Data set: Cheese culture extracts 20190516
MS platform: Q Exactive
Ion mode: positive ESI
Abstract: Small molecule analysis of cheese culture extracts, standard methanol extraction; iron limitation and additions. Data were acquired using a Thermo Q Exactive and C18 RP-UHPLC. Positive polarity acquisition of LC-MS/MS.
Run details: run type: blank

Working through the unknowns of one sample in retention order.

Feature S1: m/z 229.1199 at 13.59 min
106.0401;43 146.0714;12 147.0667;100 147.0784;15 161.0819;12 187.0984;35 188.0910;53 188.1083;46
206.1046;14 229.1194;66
Best ion formula, uncertain: C11H13N6+. Estimated probability 0.57.
Annotated peaks: 106.0401 C5H4N3+; 146.0714 C8H8N3+ (C3H5N3 lost); 147.0667 C7H7N4+ (C4H6N2 lost); 147.0784 C8H9N3+•; 161.0819 C8H9N4+ (C3H4N2 lost); 187.0984 C10H11N4+ (CH2N2 lost); 229.1194 C11H13N6+ precursor

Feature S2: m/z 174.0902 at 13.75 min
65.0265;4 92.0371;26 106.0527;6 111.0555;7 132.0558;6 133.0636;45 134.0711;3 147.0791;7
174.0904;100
Neutral losses: HCN to 147.0791. By mass alone: 134.0711 C7H8N3+, 132.0558 C7H6N3+. Formula: undetermined. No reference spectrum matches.

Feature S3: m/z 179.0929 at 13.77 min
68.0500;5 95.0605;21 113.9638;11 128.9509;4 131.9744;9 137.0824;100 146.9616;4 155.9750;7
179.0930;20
Best ion formula, uncertain: C8H11N4O+. Estimated probability 0.78.
Annotated peaks: 68.0500 C4H6N+; 95.0605 C5H7N2+ (C3H4N2O lost); 137.0824 C6H9N4+ (C2H2O lost); 179.0930 C8H11N4O+ precursor

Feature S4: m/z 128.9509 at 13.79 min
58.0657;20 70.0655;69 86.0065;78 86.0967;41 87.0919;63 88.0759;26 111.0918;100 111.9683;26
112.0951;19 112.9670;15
Formula: undetermined. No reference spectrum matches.

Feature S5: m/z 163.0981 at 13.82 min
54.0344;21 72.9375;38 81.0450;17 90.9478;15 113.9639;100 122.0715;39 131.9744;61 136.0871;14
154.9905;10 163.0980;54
The ion is C8H11N4+. Some main peaks are unassigned, so the spectrum may be mixed.

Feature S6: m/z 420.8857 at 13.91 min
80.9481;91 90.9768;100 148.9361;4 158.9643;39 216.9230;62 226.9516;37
Likely inorganic or metal-containing ion. Estimated probability 0.80.

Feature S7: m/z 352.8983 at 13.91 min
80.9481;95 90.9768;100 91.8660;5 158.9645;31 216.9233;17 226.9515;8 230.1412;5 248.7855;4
Likely inorganic or metal-containing ion. Estimated probability 0.80.

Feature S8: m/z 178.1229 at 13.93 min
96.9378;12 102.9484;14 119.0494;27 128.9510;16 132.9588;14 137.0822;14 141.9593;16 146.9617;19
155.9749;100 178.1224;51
The ion is C11H16NO+. A better scan would help confirm this. Some main peaks are unassigned, so the spectrum may be mixed.

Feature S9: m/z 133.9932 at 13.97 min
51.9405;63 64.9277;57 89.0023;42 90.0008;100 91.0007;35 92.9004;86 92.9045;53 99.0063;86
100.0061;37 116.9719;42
Neutral losses: H2S to 100.0061. Formula: undetermined. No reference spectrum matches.

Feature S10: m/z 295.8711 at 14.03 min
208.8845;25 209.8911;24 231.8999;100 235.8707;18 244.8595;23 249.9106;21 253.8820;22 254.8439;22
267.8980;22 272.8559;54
Likely inorganic or metal-containing ion. Estimated probability 0.80.

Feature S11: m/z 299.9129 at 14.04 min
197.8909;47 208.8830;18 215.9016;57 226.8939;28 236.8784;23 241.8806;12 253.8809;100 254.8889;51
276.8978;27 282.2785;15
Likely inorganic or metal-containing ion. Estimated probability 0.80.

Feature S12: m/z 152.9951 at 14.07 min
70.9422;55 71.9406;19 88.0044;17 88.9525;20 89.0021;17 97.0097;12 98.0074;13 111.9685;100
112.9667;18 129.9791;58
Likely inorganic or metal-containing ion. Estimated probability 0.80.

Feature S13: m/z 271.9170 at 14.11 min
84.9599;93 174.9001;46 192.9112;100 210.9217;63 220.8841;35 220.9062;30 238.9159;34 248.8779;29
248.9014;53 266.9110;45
Likely inorganic or metal-containing ion. Estimated probability 0.80.

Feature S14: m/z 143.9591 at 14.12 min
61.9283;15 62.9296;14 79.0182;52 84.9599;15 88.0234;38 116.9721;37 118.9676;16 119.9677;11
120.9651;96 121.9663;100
Likely inorganic or metal-containing ion. Estimated probability 0.80.

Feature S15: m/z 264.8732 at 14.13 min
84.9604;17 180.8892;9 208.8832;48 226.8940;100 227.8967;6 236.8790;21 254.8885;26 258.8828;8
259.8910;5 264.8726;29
Likely inorganic or metal-containing ion. Estimated probability 0.80.

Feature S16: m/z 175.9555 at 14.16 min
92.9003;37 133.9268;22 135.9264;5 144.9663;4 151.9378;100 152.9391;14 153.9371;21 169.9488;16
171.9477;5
Likely inorganic or metal-containing ion. Estimated probability 0.80.

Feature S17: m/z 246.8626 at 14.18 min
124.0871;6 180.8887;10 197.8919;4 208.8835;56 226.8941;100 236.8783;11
Likely inorganic or metal-containing ion. Estimated probability 0.80.

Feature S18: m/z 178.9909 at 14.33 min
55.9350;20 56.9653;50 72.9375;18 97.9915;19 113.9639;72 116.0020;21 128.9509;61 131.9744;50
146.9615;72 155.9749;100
Likely inorganic or metal-containing ion. Estimated probability 0.80.

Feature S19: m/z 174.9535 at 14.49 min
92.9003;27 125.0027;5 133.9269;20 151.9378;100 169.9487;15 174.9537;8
Likely inorganic or metal-containing ion. Estimated probability 0.80.

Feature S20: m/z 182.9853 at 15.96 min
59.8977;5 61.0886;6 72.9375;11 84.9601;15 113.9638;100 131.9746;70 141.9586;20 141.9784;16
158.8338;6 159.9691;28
Likely inorganic or metal-containing ion. Estimated probability 0.80.

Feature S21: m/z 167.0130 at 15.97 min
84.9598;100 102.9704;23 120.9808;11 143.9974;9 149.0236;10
Likely inorganic or metal-containing ion. Estimated probability 0.80.
